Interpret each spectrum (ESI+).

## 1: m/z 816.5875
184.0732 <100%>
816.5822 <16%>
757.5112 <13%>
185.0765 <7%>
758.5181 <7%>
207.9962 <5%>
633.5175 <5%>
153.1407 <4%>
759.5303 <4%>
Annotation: C48H83NO7P+; most likely C48H82NO7P as [M+H]+. No structure assigned. Likely class: Glycerophospholipids. RT = 13.1 min.
Peak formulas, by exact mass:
  m/z 816.5822 precursor
  m/z 759.5303 C45H76O7P+ (loss of C3H7N)

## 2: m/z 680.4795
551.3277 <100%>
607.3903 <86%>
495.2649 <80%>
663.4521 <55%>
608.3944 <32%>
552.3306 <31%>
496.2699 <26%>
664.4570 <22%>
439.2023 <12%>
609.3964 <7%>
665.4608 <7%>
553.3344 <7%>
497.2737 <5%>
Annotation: Tentatively Tris(2,4-di-tert-butylphenyl)phosphate, CC(C)(C)c1ccc(OP(=O)(Oc2ccc(C(C)(C)C)cc2C(C)(C)C)Oc2ccc(C(C)(C)C)cc2C(C)(C)C)c(C(C)(C)C)c1 (C42H63O4P, [M+NH4]+). Likely class: Organic phosphoric acids and derivatives. RT = 13.1 min.
Peak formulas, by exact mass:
  m/z 663.4521 C42H64O4P+ (loss of NH3)
  m/z 607.3903 C38H56O4P+ (loss of C4H11N)
  m/z 551.3277 C34H48O4P+ (loss of C8H19N)
  m/z 495.2649 C30H40O4P+ (loss of C12H27N)
  m/z 439.2023 C26H32O4P+
Chance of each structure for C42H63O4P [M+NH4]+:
  Tris(2,4-di-tert-butylphenyl)phosphate, CC(C)(C)c1ccc(OP(=O)(Oc2ccc(C(C)(C)C)cc2C(C)(C)C)Oc2ccc(C(C)(C)C)cc2C(C)(C)C)c(C(C)(C)C)c1: 0.63
  none of these: 0.37

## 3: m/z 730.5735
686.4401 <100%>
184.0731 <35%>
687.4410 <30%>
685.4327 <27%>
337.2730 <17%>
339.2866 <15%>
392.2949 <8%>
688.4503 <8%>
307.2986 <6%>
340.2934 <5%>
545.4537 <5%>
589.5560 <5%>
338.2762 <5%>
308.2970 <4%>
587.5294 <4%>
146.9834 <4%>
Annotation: Ion formula C41H81NO7P+; adduct and structure open. Some main peaks are unassigned, so the spectrum may be mixed. RT = 13.1 min

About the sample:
Source: Homo sapiens
Instrument: maXis
Study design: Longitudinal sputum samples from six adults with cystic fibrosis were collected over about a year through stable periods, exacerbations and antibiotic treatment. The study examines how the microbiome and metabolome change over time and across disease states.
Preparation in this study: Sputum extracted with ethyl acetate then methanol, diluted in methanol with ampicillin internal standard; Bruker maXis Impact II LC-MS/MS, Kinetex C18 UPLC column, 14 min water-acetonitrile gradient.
Sample metadata: clinical group: cystic fibrosis; method: Bruker maXis Impact II, C18 reversed-phase LC-MS/MS; material: sputum; extract: ethyl acetate and methanol
Project: Longitudinal CF Sputum Samples
Keywords: Cystic Fibrosis
